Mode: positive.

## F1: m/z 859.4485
{"moz": [121.028, 122.032, 129.055, 139.039, 147.065, 147.116, 161.136, 249.076, 253.195, 254.199, 255.089, 265.069, 267.084, 271.207, 283.082, 295.151, 395.296, 411.130, 413.305, 429.135, 431.316, 443.228, 695.382, 699.337, 783.399, 841.437, 842.444, 859.453], "ab": [997, 110, 141, 107, 106, 86, 72, 87, 1000, 277, 89, 201, 155, 343, 604, 73, 214, 86, 362, 245, 121, 107, 89, 81, 69, 427, 169, 200], "assignment": ["C7H5O2+", "", "C6H9O3+", "C7H7O3+", "C6H11O4+", "C11H15+", "", "C13H13O5+", "C19H25+", "", "", "C13H13O6+", "C13H15O6+", "C19H27O+", "C13H15O7+", "C16H23O5+", "C27H39O2+", "", "C27H41O3+", "", "C27H43O4+", "C22H35O9+", "", "C38H51O12+", "C43H59O13+ (loss of C3H8O2)", "C46H65O14+ (loss of H2O)", "", "C46H67O15+ precursor"]}
Interpretation: C46H67O15+; most likely C46H66O15 as [M+H]+. No structure assigned. Class: Steroids and steroid derivatives. (p = 0.74). It comes off at 246 s.

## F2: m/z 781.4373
{"moz": [129.056, 147.065, 157.101, 187.063, 205.070, 253.194, 254.197, 376.261, 398.241, 399.246, 621.331, 763.426, 764.425, 781.438], "ab": [59, 50, 49, 85, 84, 202, 61, 178, 1000, 267, 65, 167, 55, 78], "assignment": ["", "C6H11O4+", "C12H13+", "", "C8H13O6+", "C19H25+", "", "", "", "", "", "C41H63O13+ (loss of H2O)", "", "C41H65O14+ precursor"]}
Interpretation: Best ion formula, uncertain: C41H65O14+. This scan alone may not settle the call. (p = 0.85). It comes off at 265 s.

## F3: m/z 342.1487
{"moz": [81.069, 93.069, 99.042, 109.065, 109.102, 115.077, 120.044, 121.101, 123.079, 123.115, 133.098, 137.098, 138.057, 139.074, 149.098, 151.076, 161.134, 183.062, 204.080, 205.086, 211.090, 232.075, 233.083, 250.085, 251.092, 252.096, 324.138, 342.149], "ab": [145, 52, 84, 59, 56, 42, 64, 83, 129, 75, 77, 79, 62, 117, 65, 47, 58, 44, 72, 113, 48, 1000, 249, 634, 461, 72, 307, 219], "assignment": ["C6H9+", "C7H9+", "", "C7H9O+", "", "", "C7H6NO+", "C9H13+", "", "", "", "", "", "C8H11O2+", "", "C9H11O2+", "", "", "C15H10N+", "", "", "C16H10NO+", "", "C16H12NO2+ (loss of C7H8)", "", "", "C23H18NO+ (loss of H2O)", "C23H20NO2+ precursor"]}
Interpretation: C23H20NO2+; most likely C23H19NO2 as [M+H]+. No structure assigned. (p = 0.81). It comes off at 279 s.

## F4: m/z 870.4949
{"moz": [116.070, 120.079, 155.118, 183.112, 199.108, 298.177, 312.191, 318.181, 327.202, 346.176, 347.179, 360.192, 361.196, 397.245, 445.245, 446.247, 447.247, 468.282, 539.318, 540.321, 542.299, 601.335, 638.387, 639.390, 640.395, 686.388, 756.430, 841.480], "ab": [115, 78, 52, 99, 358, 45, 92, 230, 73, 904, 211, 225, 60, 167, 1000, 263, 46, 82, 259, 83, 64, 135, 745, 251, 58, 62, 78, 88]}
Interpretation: By mass alone: 155.118 C8H15N2O+, 116.070 C5H10NO2+. It comes off at 287 s.

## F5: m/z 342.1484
{"moz": [83.011, 91.054, 95.087, 107.085, 109.103, 121.100, 123.043, 123.079, 125.059, 125.097, 137.059, 137.096, 174.054, 174.101, 187.110, 204.082, 205.086, 209.079, 232.075, 233.080, 250.087, 251.091, 322.125, 323.127, 324.143, 342.146], "ab": [41, 76, 55, 68, 73, 70, 55, 114, 55, 58, 53, 89, 79, 47, 45, 91, 68, 96, 558, 236, 1000, 411, 270, 64, 161, 121], "assignment": ["", "C7H7+", "C7H11+", "C8H11+", "", "C9H13+", "", "", "C7H9O2+", "", "C8H9O2+", "C9H13O+", "C10H8NO2+", "", "", "C15H10N+", "", "", "C16H10NO+", "", "C16H12NO2+ (loss of C7H8)", "", "", "", "", "C23H20NO2+ precursor"]}
Interpretation: C23H20NO2+; most likely C23H19NO2 as [M+H]+. No structure assigned. (p = 0.81). It comes off at 299 s.

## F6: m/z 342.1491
{"moz": [156.044, 204.080, 205.087, 232.076, 233.081, 234.085, 250.087, 251.093, 252.096, 294.127, 322.123, 323.126, 324.138, 325.142, 340.134, 342.148], "ab": [73, 91, 81, 1000, 350, 48, 875, 398, 65, 58, 155, 45, 353, 87, 211, 155], "assignment": ["C10H6NO+", "C15H10N+", "", "C16H10NO+", "", "", "C16H12NO2+ (loss of C7H8)", "", "", "C22H16N+ (loss of CH4O2)", "", "", "C23H18NO+ (loss of H2O)", "", "", "C23H20NO2+ precursor"]}
Interpretation: C23H20NO2+; most likely C23H19NO2 as [M+H]+. No structure assigned. (p = 0.86). It comes off at 300 s.

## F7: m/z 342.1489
{"moz": [91.054, 156.044, 174.055, 204.080, 205.087, 232.076, 233.081, 234.086, 250.086, 251.092, 252.096, 294.127, 322.123, 324.138, 325.141, 340.134, 342.148], "ab": [48, 57, 52, 103, 84, 1000, 337, 46, 840, 332, 49, 70, 128, 273, 71, 168, 130], "assignment": ["C7H7+", "C10H6NO+", "C10H8NO2+", "C15H10N+", "", "C16H10NO+", "", "", "C16H12NO2+ (loss of C7H8)", "", "", "C22H16N+ (loss of CH4O2)", "", "C23H18NO+ (loss of H2O)", "", "", "C23H20NO2+ precursor"]}
Interpretation: C23H20NO2+; most likely C23H19NO2 as [M+H]+. No structure assigned. (p = 0.86). It comes off at 302 s.

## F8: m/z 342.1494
{"moz": [91.053, 156.045, 204.082, 205.089, 232.075, 233.081, 234.086, 250.087, 251.092, 252.098, 324.138, 325.143, 342.150], "ab": [50, 63, 107, 103, 993, 363, 46, 1000, 415, 44, 364, 84, 156], "assignment": ["C7H7+", "C10H6NO+", "C15H10N+", "", "C16H10NO+", "", "", "C16H12NO2+ (loss of C7H8)", "", "", "C23H18NO+ (loss of H2O)", "", "C23H20NO2+ precursor"]}
Interpretation: C23H20NO2+; most likely C23H19NO2 as [M+H]+. No structure assigned. (p = 0.86). It comes off at 305 s.

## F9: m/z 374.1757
{"moz": [205.087, 232.076, 233.082, 234.085, 250.086, 251.093, 252.097, 324.139, 325.141, 342.149, 343.153], "ab": [55, 855, 330, 47, 1000, 644, 106, 431, 115, 266, 63], "assignment": ["", "C16H10NO+", "", "", "C16H12NO2+", "", "", "C23H18NO+ (loss of CH6O2)", "", "C23H20NO2+ (loss of CH4O)", ""]}
Interpretation: C24H24NO3+; most likely C24H23NO3 as [M+H]+. No structure assigned. (p = 0.73). It comes off at 306 s.

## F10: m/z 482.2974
{"moz": [70.065, 84.081, 109.102, 122.098, 123.041, 135.120, 155.117, 156.117, 183.113, 189.123, 195.099, 197.165, 198.170, 209.080, 221.112, 223.097, 225.123, 225.161, 226.163, 237.109, 251.089, 255.120, 282.239, 283.265, 294.176, 300.191, 301.193, 340.322], "ab": [55, 405, 84, 62, 97, 65, 308, 66, 117, 62, 69, 910, 111, 57, 60, 76, 64, 326, 73, 110, 77, 71, 69, 93, 54, 1000, 152, 135], "assignment": ["C4H8N+", "C5H10N+", "", "", "", "", "C8H15N2O+", "", "C9H15N2O2+", "C8H17N2O3+", "", "C11H21N2O+", "", "", "C8H17N2O5+", "", "C11H17N2O3+", "C12H21N2O2+", "", "C8H17N2O6+", "", "", "", "", "C10H24N5O5+", "C14H26N3O4+", "", ""]}
Interpretation: C23H40N5O6+; most likely C23H39N5O6 as [M+H]+. No structure assigned. (p = 0.89). It comes off at 312 s.

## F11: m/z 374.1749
{"moz": [204.080, 232.077, 233.081, 234.082, 250.086, 251.092, 252.095, 311.293, 324.139, 325.139, 342.150, 343.152], "ab": [61, 815, 302, 42, 1000, 590, 52, 46, 363, 113, 290, 40], "assignment": ["C15H10N+", "C16H10NO+", "", "", "C16H12NO2+", "", "", "", "C23H18NO+ (loss of CH6O2)", "", "C23H20NO2+ (loss of CH4O)", ""]}
Interpretation: C24H24NO3+; most likely C24H23NO3 as [M+H]+. No structure assigned. (p = 0.72). It comes off at 318 s.

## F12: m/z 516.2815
{"moz": [84.081, 95.085, 99.044, 107.086, 121.101, 123.041, 123.079, 135.077, 137.056, 137.096, 155.119, 165.051, 181.081, 183.111, 195.102, 197.078, 223.106, 231.149, 232.152, 235.132, 237.106, 251.123, 255.119, 259.145, 329.157, 334.177, 335.180, 385.185], "ab": [336, 102, 70, 69, 113, 318, 138, 74, 72, 107, 375, 84, 161, 171, 94, 119, 165, 542, 146, 87, 99, 101, 96, 302, 70, 1000, 172, 79], "assignment": ["C5H10N+", "C7H11+", "C5H7O2+", "C8H11+", "C9H13+", "", "", "C4H11N2O3+", "C3H9N2O4+", "C9H13O+", "", "C4H9N2O5+", "C5H13N2O5+", "", "C11H15O3+", "", "", "C14H19N2O+", "", "C14H19O3+", "", "C9H19N2O6+", "", "C15H19N2O2+", "", "", "", "C20H25N4O4+"]}
Interpretation: C26H38N5O6+; most likely C26H37N5O6 as [M+H]+. No structure assigned. (p = 0.84). It comes off at 321 s.

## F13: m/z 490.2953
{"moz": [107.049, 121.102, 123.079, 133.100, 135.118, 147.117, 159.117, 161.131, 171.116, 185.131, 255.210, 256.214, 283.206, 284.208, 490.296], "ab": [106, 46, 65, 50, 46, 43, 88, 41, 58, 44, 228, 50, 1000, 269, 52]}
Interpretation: Formula candidates: C23H44N3O6S+ (score 0.40, explains 96%). By mass alone: 171.116 C13H15+, 159.117 C12H15+. It comes off at 322 s.

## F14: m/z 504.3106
{"moz": [107.049, 121.102, 133.101, 147.117, 149.058, 161.133, 185.131, 187.148, 189.165, 191.070, 199.149, 217.051, 255.210, 257.227, 267.173, 269.226, 271.243, 279.211, 297.222, 298.224, 382.239, 459.295, 468.287, 469.273, 486.303, 487.288, 488.289, 504.310], "ab": [1000, 146, 180, 190, 138, 265, 141, 203, 141, 123, 122, 169, 165, 222, 119, 278, 440, 214, 747, 217, 136, 151, 118, 177, 634, 476, 198, 459], "assignment": ["C7H7O+", "C9H13+", "C10H13+", "C11H15+", "", "C12H17+", "C14H17+", "C14H19+", "C14H21+", "C11H11O3+", "C15H19+", "", "C19H27+", "C19H29+", "C19H23O+", "C20H29+", "C20H31+", "C21H27+", "C21H29O+", "", "C24H32NO3+", "", "C32H38NO2+ (loss of 2 H2O)", "C32H37O3+ (loss of H2O + NH3)", "C32H40NO3+ (loss of H2O)", "", "", "C32H42NO4+ precursor"]}
Interpretation: Best ion formula, uncertain: C32H42NO4+. (p = 0.56). It comes off at 326 s.
Candidates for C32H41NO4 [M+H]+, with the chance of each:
  C=CC1(C)C=C(C)C2C3C(Oc4ccc(cc4)CC4(O)CC(C(=O)N4)C(=O)C31)C1C(C)CC(C)CC21C: 0.39
  C=CC1(C)C=C(C)C2C3C(Oc4ccc(cc4)CC4(O)CC(=C(O)C31)C(=O)N4)C1C(C)CC(C)CC21C: 0.04
  something else: 0.57

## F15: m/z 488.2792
{"moz": [107.049, 119.085, 123.117, 131.085, 133.101, 145.064, 145.101, 147.116, 149.060, 159.080, 159.116, 161.133, 171.117, 173.132, 185.132, 187.148, 191.070, 199.148, 201.127, 227.143, 241.195, 255.211, 257.226, 265.196, 267.175, 283.206, 284.210, 473.270], "ab": [236, 49, 44, 40, 133, 49, 42, 74, 49, 55, 62, 128, 46, 41, 71, 50, 83, 50, 87, 57, 100, 168, 104, 63, 43, 1000, 188, 86], "assignment": ["C7H7O+", "C9H11+", "C9H15+", "C10H11+", "C10H13+", "C10H9O+", "C11H13+", "C11H15+", "C9H9O2+", "C11H11O+", "C12H15+", "C12H17+", "C13H15+", "C13H17+", "C14H17+", "C14H19+", "C11H11O3+", "C15H19+", "C14H17O+", "C16H19O+", "C18H25+", "C19H27+", "C19H29+", "C20H25+", "C19H23O+", "C20H27O+", "", ""]}
Interpretation: Best ion formula, uncertain: C31H38NO4+. (p = 0.58). It comes off at 328 s.

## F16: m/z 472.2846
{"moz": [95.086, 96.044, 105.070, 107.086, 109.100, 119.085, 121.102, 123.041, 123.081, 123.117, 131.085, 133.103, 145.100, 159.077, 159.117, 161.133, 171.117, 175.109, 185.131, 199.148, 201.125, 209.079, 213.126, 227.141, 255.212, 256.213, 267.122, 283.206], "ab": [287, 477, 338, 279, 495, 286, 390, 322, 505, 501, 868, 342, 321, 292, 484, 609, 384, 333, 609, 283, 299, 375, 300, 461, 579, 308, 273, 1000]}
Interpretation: Formula candidates: C23H42N3O5S+ (score 0.10, explains 100%). By mass alone: 171.117 C13H15+, 161.133 C12H17+, 159.117 C12H15+, 131.085 C10H11+, 123.117 C9H15+, 121.102 C9H13+, 119.085 C9H11+, 107.086 C8H11+, 105.070 C8H9+, 95.086 C7H11+. It comes off at 330 s.

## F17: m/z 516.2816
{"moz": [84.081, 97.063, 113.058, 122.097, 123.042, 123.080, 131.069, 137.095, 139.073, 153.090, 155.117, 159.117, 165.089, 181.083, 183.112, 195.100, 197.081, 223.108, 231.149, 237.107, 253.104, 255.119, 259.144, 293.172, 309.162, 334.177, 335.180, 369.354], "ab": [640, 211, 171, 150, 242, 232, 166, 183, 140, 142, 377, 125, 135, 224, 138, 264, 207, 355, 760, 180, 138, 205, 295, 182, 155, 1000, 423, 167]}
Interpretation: By mass alone: 159.117 C12H15+, 122.097 C8H12N+, 84.081 C5H10N+. It comes off at 332 s.

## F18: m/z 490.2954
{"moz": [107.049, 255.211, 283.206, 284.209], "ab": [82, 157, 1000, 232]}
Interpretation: Formula candidates: C23H44N3O6S+ (score 0.37, explains 97%). It comes off at 333 s.

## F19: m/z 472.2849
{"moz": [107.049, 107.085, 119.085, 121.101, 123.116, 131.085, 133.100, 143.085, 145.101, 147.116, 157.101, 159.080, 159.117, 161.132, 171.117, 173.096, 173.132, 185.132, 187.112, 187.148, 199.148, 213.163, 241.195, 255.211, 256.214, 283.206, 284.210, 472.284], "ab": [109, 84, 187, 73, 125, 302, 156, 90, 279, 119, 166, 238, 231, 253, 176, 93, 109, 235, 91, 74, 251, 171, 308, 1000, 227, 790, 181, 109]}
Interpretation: Formula candidates: C31H38NO3+ (score 0.48, explains 91%); C23H42N3O5S+ (score 0.11, explains 100%). By mass alone: 173.132 C13H17+, 171.117 C13H15+, 161.132 C12H17+, 159.117 C12H15+, 157.101 C12H13+, 147.116 C11H15+, 145.101 C11H13+, 143.085 C11H11+, 131.085 C10H11+, 121.101 C9H13+, 119.085 C9H11+, 107.085 C8H11+. It comes off at 334 s.

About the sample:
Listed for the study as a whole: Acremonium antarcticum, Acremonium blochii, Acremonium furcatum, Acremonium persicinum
MS platform: impact HD
Preparation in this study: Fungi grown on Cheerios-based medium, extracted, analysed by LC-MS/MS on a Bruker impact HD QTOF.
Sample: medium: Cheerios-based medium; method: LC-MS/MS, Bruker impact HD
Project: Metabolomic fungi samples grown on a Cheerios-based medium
